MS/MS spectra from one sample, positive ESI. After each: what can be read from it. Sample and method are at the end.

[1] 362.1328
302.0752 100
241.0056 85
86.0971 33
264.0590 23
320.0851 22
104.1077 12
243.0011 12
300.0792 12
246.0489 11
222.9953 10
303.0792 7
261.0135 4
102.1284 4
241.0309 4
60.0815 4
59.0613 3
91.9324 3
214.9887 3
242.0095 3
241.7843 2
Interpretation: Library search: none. No formula scored well. Low-mass fragments fit 104.1077 C5H14NO+, 86.0971 C5H12N+. Commonly read as 86.0971 (leucine or isoleucine immonium), though other structures fit. It comes off at 96 s.

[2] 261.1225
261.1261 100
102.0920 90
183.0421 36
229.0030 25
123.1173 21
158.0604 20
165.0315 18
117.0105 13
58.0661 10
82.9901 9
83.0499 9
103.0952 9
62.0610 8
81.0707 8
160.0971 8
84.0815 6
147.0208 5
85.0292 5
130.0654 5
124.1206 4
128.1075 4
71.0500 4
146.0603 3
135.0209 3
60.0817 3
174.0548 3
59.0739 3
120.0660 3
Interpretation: Ion formula probably C14H17N2O3+. A better scan would help confirm this. It comes off at 99 s.
Fragment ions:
- 261.1261 C14H17N2O3+ precursor
- 165.0315 C7H5N2O3+ loss of C7H12
- 158.0604 C10H8NO+
- 130.0654 C9H8N+
- 102.0920 C5H12NO+
- 85.0292 C4H5O2+
- 84.0815 C5H10N+
- 83.0499 C5H7O+
- 81.0707 C6H9+
- 71.0500 C4H7O+
- 62.0610 C2H8NO+
- 58.0661 C3H8N+

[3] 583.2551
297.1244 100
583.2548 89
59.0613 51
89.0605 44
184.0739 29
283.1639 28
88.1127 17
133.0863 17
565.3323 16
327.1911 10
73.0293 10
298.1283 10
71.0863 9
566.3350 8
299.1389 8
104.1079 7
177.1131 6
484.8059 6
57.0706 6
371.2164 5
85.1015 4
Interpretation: Ion formula probably C33H35N4O6+. It comes off at 221 s.
Fragment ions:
- 583.2548 C33H35N4O6+ precursor
- 371.2164 C25H27N2O+
- 297.1244 C17H17N2O3+
- 283.1639 C9H23N4O6+
- 104.1079 C5H14NO+
- 88.1127 C5H14N+
- 73.0293 C3H5O2+
- 71.0863 C5H11+
- 59.0613 C2H7N2+
- 57.0706 C4H9+

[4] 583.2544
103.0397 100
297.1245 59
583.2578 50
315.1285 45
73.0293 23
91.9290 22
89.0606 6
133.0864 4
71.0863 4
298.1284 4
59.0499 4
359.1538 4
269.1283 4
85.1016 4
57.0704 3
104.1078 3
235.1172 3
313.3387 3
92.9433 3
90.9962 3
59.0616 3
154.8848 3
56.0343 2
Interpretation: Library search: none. No formula scored well. Low-mass fragments fit 103.0397 C4H7O3+, 89.0606 C4H9O2+, 73.0293 C3H5O2+. It comes off at 263 s.

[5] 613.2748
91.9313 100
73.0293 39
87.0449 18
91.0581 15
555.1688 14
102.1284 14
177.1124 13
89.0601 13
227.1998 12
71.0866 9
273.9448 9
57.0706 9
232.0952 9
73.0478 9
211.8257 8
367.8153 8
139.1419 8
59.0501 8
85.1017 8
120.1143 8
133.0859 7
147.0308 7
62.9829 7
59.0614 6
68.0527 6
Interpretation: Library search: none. No formula scored well. Low-mass fragments fit 120.1143 C4H14N3O+, 102.1284 C6H16N+, 89.0601 C4H9O2+, 87.0449 C4H7O2+, 85.1017 C6H13+, 73.0293 C3H5O2+, 71.0866 C5H11+, 59.0614 C2H7N2+, 59.0501 C3H7O+, 57.0706 C4H9+. It comes off at 265 s.

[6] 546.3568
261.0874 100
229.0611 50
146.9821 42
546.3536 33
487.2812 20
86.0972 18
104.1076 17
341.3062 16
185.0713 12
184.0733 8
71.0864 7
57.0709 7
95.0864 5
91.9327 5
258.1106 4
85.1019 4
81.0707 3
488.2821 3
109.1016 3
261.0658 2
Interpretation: Probably LPC 18:0, C26H54NO7P, as [M+Na]+. It comes off at 278 s.
Fragment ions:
- 546.3536 C26H54NNaO7P+ precursor
- 487.2812 C23H45NaO7P+ loss of C3H9N
- 341.3062 C21H41O3+
- 261.0874 C9H19NaO5P+
- 229.0611 C8H15NaO4P+
- 146.9821 C2H5NaO4P+
- 104.1076 C5H14NO+
- 95.0864 C7H11+
- 86.0972 C5H12N+
- 85.1019 C6H13+
- 71.0864 C5H11+
- 57.0709 C4H9+

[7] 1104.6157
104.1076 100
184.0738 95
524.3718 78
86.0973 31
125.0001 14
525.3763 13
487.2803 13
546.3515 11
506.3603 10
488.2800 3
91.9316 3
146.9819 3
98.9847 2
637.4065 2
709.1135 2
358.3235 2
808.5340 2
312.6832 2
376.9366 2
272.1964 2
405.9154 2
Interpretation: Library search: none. No formula scored well. Low-mass fragments fit 104.1076 C5H14NO+, 86.0973 C5H12N+. Commonly read as 104.1076 (choline), though other structures fit. It comes off at 301 s.

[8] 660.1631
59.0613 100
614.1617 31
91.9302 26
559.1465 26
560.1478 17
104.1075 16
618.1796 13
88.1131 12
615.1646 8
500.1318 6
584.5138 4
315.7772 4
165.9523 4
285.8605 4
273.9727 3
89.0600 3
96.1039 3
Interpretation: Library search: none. No formula scored well. Precursor loses CH2O2 to 614.1617. Low-mass fragments fit 104.1075 C5H14NO+, 88.1131 C5H14N+, 59.0613 C2H7N2+. Commonly read as 104.1075 (choline), though other structures fit. It comes off at 302 s.

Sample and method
Source: Homo sapiens
Mass spectrometer: Q-Exactive
Preparation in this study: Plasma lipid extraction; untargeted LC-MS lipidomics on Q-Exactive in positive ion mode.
Clinical group: normal control
Material: plasma
Method: positive mode LC-MS, Q-Exactive
Project: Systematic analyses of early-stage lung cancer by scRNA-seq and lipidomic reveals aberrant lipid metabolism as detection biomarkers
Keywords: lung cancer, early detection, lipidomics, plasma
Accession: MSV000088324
